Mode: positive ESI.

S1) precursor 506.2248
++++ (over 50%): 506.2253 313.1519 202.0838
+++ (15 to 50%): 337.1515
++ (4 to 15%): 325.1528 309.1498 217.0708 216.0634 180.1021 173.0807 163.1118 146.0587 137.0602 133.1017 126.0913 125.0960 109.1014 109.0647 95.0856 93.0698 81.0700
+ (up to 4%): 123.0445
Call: C26H33N3NaO6+; most likely C26H33N3O6 as [M+Na]+. No structure assigned. tR 4.2 min.
Peaks:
- 81.0700 C6H9+
- 93.0698 C7H9+
- 95.0856 C7H11+
- 109.0647 C7H9O+
- 109.1014 C8H13+
- 123.0445 C7H7O2+
- 125.0960 C8H13O+
- 126.0913 C7H12NO+
- 133.1017 C10H13+
- 137.0602 C8H9O2+
- 163.1118 C11H15O+
- 173.0807 C8H13O4+
- 180.1021 C10H14NO2+
- 202.0838 C10H13NNaO2+
- 216.0634 C10H11NNaO3+
- 217.0708 C9H13O6+
- 313.1519 C16H22N2NaO3+ (loss of C10H11NO3)
- 325.1528 C17H22N2NaO3+ (loss of C9H11NO3)
- 337.1515 C18H22N2NaO3+ (loss of C8H11NO3)
- 506.2253 C26H33N3NaO6+ precursor

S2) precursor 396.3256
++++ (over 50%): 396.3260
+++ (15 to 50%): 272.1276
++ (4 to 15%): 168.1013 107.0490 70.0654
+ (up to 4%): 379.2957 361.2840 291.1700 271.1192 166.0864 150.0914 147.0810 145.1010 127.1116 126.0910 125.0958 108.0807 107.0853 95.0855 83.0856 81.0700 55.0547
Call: Composition C27H42NO+; not identified further. Another ion of the same compound would help confirm this. tR 4.2 min.

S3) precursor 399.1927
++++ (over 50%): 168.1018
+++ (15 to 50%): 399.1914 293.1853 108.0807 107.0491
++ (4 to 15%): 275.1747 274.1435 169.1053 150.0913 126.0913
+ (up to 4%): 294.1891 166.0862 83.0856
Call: Small ions: 150.0913 C9H12NO+, 108.0807 C7H10N+, 107.0491 C7H7O+. Tentative formulas, best first: C19H31N2O5S+ 0.11. tR 4.3 min.

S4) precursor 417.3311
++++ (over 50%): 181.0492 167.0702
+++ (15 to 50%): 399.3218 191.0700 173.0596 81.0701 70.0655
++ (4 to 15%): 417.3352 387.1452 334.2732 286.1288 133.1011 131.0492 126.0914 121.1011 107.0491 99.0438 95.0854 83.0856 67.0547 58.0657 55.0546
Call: Ion formula probably C22H45N2O5+. tR 4.3 min.
Ranked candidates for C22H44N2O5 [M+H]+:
- CCNCC(O)(CCC(CO)CCCCCCC1CCC(O)C(C)N1)CC(=O)O 0.11
- something else 0.89
Peaks:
- 55.0546 C4H7+
- 58.0657 C3H8N+
- 67.0547 C5H7+
- 70.0655 C4H8N+
- 81.0701 C6H9+
- 83.0856 C6H11+
- 95.0854 C7H11+
- 99.0438 C5H7O2+
- 107.0491 C7H7O+
- 121.1011 C9H13+
- 126.0914 C7H12NO+
- 131.0492 C9H7O+
- 133.1011 C10H13+
- 167.0702 C9H11O3+
- 173.0596 C11H9O2+
- 181.0492 C9H9O4+
- 191.0700 C11H11O3+
- 334.2732 C21H36NO2+ (loss of CH9NO3)
- 399.3218 C22H43N2O4+ (loss of H2O)
- 417.3352 C22H45N2O5+ precursor

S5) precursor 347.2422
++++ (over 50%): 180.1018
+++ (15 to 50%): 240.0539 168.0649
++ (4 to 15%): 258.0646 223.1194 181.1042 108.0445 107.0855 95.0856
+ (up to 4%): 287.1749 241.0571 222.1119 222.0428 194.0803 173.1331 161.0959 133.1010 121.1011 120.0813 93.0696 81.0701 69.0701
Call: Small ions: 108.0445 C6H6NO+, 107.0855 C8H11+, 95.0856 C7H11+. tR 4.3 min.

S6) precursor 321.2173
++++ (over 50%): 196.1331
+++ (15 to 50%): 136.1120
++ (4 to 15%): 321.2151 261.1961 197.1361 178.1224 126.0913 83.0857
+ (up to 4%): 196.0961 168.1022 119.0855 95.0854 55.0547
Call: Ion formula probably C18H29N2O3+. tR 4.3 min.
Peaks:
- 83.0857 C6H11+
- 126.0913 C7H12NO+ (loss of C11H17NO2)
- 136.1120 C9H14N+ (loss of C9H15NO3)
- 178.1224 C11H16NO+ (loss of C7H13NO2)
- 196.1331 C11H18NO2+ (loss of C7H11NO)
- 261.1961 C16H25N2O+ (loss of C2H4O2)
- 321.2151 C18H29N2O3+ precursor

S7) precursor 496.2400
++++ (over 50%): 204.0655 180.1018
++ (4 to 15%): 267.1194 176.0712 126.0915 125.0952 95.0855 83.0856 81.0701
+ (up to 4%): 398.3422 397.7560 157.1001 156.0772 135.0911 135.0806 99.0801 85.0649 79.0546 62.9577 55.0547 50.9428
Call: Small ions: 126.0915 C7H12NO+, 95.0855 C7H11+, 83.0856 C6H11+, 81.0701 C6H9+. tR 4.3 min.

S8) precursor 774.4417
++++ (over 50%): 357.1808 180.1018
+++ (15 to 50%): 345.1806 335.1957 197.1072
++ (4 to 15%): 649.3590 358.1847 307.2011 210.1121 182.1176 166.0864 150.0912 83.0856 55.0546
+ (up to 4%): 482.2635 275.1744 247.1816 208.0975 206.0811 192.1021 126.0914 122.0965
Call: Small ions: 166.0864 C9H12NO2+, 150.0912 C9H12NO+, 83.0856 C6H11+. tR 4.3 min.

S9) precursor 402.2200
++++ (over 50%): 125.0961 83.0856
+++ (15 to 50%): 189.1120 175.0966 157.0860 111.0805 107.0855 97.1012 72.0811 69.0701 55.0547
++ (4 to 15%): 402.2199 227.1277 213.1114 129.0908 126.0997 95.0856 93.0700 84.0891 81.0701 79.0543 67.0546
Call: Small ions: 157.0860 C8H13O3+, 129.0908 C7H13O2+, 125.0961 C8H13O+, 111.0805 C7H11O+, 107.0855 C8H11+, 97.1012 C7H13+, 95.0856 C7H11+, 93.0700 C7H9+, 83.0856 C6H11+, 81.0701 C6H9+, 79.0543 C6H7+, 72.0811 C4H10N+, 69.0701 C5H9+, 67.0546 C5H7+, 55.0547 C4H7+. tR 4.3 min.

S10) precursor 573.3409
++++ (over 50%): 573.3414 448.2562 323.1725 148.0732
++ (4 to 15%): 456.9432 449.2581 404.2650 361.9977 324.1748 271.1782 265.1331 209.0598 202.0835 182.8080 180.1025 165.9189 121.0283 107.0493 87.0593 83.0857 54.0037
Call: Small ions: 107.0493 C7H7O+, 83.0857 C6H11+. tR 4.4 min.

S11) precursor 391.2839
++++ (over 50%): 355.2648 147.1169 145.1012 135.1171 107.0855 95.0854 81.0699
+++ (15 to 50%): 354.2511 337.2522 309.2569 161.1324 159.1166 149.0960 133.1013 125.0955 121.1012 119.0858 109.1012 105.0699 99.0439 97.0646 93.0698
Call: Neutral losses: 3 H2O to 337.2522. Small ions: 161.1324 C12H17+, 159.1166 C12H15+, 149.0960 C10H13O+, 147.1169 C11H15+, 145.1012 C11H13+, 135.1171 C10H15+, 133.1013 C10H13+, 121.1012 C9H13+, 119.0858 C9H11+, 109.1012 C8H13+, 107.0855 C8H11+, 105.0699 C8H9+, 99.0439 C5H7O2+, 97.0646 C6H9O+, 95.0854 C7H11+, 93.0698 C7H9+, 81.0699 C6H9+. tR 4.4 min.

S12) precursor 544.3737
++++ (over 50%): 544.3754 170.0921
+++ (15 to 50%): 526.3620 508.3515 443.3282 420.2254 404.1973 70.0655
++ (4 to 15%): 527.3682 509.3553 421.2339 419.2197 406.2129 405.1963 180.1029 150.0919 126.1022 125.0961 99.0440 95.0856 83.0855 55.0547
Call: Ion formula probably C31H50N3O5+. tR 4.5 min.
Peaks:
- 55.0547 C4H7+
- 70.0655 C4H8N+
- 83.0855 C6H11+
- 95.0856 C7H11+
- 99.0440 C5H7O2+
- 125.0961 C8H13O+
- 126.1022 C6H12N3+
- 150.0919 C9H12NO+
- 170.0921 C7H12N3O2+
- 443.3282 C27H43N2O3+ (loss of C4H7NO2)
- 508.3515 C31H46N3O3+ (loss of 2 H2O)
- 526.3620 C31H48N3O4+ (loss of H2O)
- 544.3754 C31H50N3O5+ precursor

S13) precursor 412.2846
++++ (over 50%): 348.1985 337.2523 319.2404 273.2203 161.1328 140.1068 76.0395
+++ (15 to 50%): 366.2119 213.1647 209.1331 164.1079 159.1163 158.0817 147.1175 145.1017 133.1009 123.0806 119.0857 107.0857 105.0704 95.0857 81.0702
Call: Ion formula probably C26H38NO3+. tR 4.5 min.
Peaks:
- 76.0395 C2H6NO2+
- 81.0702 C6H9+
- 95.0857 C7H11+
- 105.0704 C8H9+
- 107.0857 C8H11+
- 119.0857 C9H11+
- 123.0806 C8H11O+
- 133.1009 C10H13+
- 140.1068 C8H14NO+
- 145.1017 C11H13+
- 147.1175 C11H15+
- 158.0817 C7H12NO3+
- 159.1163 C12H15+
- 161.1328 C12H17+
- 164.1079 C10H14NO+
- 209.1331 C16H17+
- 213.1647 C16H21+ (loss of C10H17NO3)
- 273.2203 C19H29O+ (loss of C7H9NO2)
- 337.2523 C24H33O+ (loss of C2H5NO2)

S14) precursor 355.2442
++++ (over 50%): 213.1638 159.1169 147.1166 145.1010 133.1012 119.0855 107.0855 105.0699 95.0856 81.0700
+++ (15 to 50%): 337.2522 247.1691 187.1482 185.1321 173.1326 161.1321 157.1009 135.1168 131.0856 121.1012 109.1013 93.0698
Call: Small ions: 173.1326 C13H17+, 161.1321 C12H17+, 159.1169 C12H15+, 157.1009 C12H13+, 147.1166 C11H15+, 145.1010 C11H13+, 135.1168 C10H15+, 133.1012 C10H13+, 131.0856 C10H11+, 121.1012 C9H13+, 119.0855 C9H11+, 109.1013 C8H13+, 107.0855 C8H11+, 105.0699 C8H9+, 95.0856 C7H11+, 93.0698 C7H9+, 81.0700 C6H9+. tR 4.5 min.

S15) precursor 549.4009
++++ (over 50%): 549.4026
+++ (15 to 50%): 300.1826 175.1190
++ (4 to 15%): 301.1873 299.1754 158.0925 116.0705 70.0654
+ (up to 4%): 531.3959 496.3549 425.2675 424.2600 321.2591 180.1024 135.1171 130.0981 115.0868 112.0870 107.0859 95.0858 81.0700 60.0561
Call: Likely Arg-UDCA, CC(CCC(=O)NC(CCCNC(=N)N)C(=O)O)C1CCC2C3C(O)CC4CC(O)CCC4(C)C3CCC12C or a close isomer (C30H52N4O5, [M+H]+). Class: Steroids and steroid derivatives. tR 4.5 min.
Peaks:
- 70.0654 C4H8N+
- 81.0700 C6H9+
- 95.0858 C7H11+
- 107.0859 C8H11+
- 112.0870 C5H10N3+
- 115.0868 C5H11N2O+
- 116.0705 C5H10NO2+
- 130.0981 C5H12N3O+
- 135.1171 C10H15+
- 158.0925 C6H12N3O2+
- 175.1190 C6H15N4O2+
- 180.1024 C10H14NO2+
- 299.1754 C18H23N2O2+
- 300.1826 C18H24N2O2+•
- 496.3549 C30H46N3O3+ (loss of 2 H2O + NH3)
- 549.4026 C30H53N4O5+ precursor

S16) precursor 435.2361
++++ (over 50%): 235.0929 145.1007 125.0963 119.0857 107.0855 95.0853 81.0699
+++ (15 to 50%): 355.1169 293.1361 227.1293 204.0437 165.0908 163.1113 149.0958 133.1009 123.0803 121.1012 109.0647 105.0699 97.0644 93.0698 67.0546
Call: Small ions: 149.0958 C10H13O+, 145.1007 C11H13+, 133.1009 C10H13+, 125.0963 C8H13O+, 123.0803 C8H11O+, 121.1012 C9H13+, 119.0857 C9H11+, 109.0647 C7H9O+, 107.0855 C8H11+, 105.0699 C8H9+, 95.0853 C7H11+, 93.0698 C7H9+, 81.0699 C6H9+, 67.0546 C5H7+. Tentative formulas, best first: C24H35O7+ 0.28. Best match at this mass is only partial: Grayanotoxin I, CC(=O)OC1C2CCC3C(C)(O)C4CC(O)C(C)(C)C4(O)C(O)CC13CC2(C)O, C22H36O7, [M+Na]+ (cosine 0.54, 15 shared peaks). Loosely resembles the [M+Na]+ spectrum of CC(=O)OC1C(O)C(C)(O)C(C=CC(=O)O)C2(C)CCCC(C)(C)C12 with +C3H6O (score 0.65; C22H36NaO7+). tR 4.6 min.

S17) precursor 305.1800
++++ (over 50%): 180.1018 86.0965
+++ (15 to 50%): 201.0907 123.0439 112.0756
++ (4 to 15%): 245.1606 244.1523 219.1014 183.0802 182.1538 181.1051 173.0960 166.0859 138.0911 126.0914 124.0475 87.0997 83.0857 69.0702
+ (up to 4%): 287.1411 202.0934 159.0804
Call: Small ions: 138.0911 C8H12NO+, 126.0914 C7H12NO+, 112.0756 C6H10NO+, 86.0965 C5H12N+, 69.0702 C5H9+. Often a marker: 86.0965 (leucine or isoleucine immonium); isomers are possible. tR 4.6 min.

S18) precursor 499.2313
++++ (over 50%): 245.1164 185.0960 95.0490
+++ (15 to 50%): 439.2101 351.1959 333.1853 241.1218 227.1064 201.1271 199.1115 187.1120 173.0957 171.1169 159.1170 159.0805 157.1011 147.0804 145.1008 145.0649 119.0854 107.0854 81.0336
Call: C28H35O8+; most likely C28H34O8 as [M+H]+. No structure assigned. tR 4.6 min.
Peaks:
- 81.0336 C5H5O+
- 95.0490 C6H7O+
- 107.0854 C8H11+
- 119.0854 C9H11+
- 145.0649 C10H9O+
- 145.1008 C11H13+
- 147.0804 C10H11O+
- 157.1011 C12H13+
- 159.0805 C11H11O+
- 159.1170 C12H15+
- 171.1169 C13H15+
- 173.0957 C12H13O+
- 185.0960 C13H13O+
- 187.1120 C13H15O+
- 199.1115 C14H15O+
- 201.1271 C14H17O+
- 227.1064 C15H15O2+
- 241.1218 C16H17O2+
- 245.1164 C15H17O3+
- 333.1853 C23H25O2+ (loss of C5H10O6)
- 351.1959 C23H27O3+ (loss of C5H8O5)
- 439.2101 C26H31O6+ (loss of C2H4O2)

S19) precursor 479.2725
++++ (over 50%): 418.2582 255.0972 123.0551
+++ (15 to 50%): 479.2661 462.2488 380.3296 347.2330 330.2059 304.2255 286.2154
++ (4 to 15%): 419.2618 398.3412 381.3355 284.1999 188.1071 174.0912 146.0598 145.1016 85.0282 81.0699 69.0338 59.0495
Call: Ion formula probably C25H39N2O7+. tR 4.7 min.
Peaks:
- 59.0495 C3H7O+
- 69.0338 C4H5O+
- 81.0699 C6H9+
- 85.0282 C4H5O2+
- 123.0551 C6H7N2O+
- 145.1016 C11H13+
- 146.0598 C9H8NO+
- 174.0912 C11H12NO+
- 188.1071 C12H14NO+
- 255.0972 C11H15N2O5+
- 284.1999 C19H26NO+ (loss of C6H13NO6)
- 286.2154 C19H28NO+ (loss of C6H11NO6)
- 330.2059 C20H28NO3+ (loss of C5H11NO4)
- 347.2330 C20H31N2O3+ (loss of C5H8O4)
- 418.2582 C24H36NO5+ (loss of CH3NO2)
- 462.2488 C25H36NO7+ (loss of NH3)

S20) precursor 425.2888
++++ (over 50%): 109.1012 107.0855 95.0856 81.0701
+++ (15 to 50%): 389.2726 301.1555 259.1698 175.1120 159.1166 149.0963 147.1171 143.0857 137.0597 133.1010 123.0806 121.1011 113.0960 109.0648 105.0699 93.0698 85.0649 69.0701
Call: Ion formula probably C24H41O6+. tR 4.7 min.
Peaks:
- 69.0701 C5H9+
- 81.0701 C6H9+
- 85.0649 C5H9O+
- 93.0698 C7H9+
- 95.0856 C7H11+
- 105.0699 C8H9+
- 107.0855 C8H11+
- 109.0648 C7H9O+
- 109.1012 C8H13+
- 113.0960 C7H13O+
- 121.1011 C9H13+
- 123.0806 C8H11O+
- 133.1010 C10H13+
- 137.0597 C8H9O2+
- 143.0857 C11H11+
- 147.1171 C11H15+
- 149.0963 C10H13O+
- 159.1166 C12H15+
- 175.1120 C12H15O+

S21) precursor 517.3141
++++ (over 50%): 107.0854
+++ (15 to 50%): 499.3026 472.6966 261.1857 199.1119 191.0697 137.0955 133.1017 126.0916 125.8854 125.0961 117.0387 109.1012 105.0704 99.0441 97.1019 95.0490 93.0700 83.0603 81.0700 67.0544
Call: Small ions: 133.1017 C10H13+, 126.0916 C7H12NO+, 125.0961 C8H13O+, 109.1012 C8H13+, 107.0854 C8H11+, 105.0704 C8H9+, 99.0441 C5H7O2+, 95.0490 C6H7O+, 93.0700 C7H9+, 83.0603 C4H7N2+, 81.0700 C6H9+, 67.0544 C5H7+. Tentative formulas, best first: C29H42N4NaO3+ 0.09. tR 4.7 min.

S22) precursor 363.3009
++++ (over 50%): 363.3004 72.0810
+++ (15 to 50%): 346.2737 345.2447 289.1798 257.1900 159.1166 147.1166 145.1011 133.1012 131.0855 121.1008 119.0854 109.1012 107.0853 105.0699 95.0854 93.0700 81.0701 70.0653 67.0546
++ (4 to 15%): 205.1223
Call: Ion formula probably C22H39N2O2+. tR 4.7 min.
Peaks:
- 67.0546 C5H7+
- 70.0653 C4H8N+
- 72.0810 C4H10N+
- 81.0701 C6H9+
- 93.0700 C7H9+
- 95.0854 C7H11+
- 105.0699 C8H9+
- 107.0853 C8H11+
- 109.1012 C8H13+
- 119.0854 C9H11+
- 121.1008 C9H13+
- 131.0855 C10H11+
- 133.1012 C10H13+
- 145.1011 C11H13+
- 147.1166 C11H15+
- 159.1166 C12H15+
- 205.1223 C13H17O2+ (loss of C9H22N2)
- 346.2737 C22H36NO2+ (loss of NH3)
- 363.3004 C22H39N2O2+ precursor

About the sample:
Sample origin: Homo sapiens
Instrument: Q Exactive
Method: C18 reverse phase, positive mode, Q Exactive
Time: visit 2
Material: stool
Treatment: baseline (normal sleep)
Extract: ethanol-water (9:1)
Title: ONR Primary - Stool
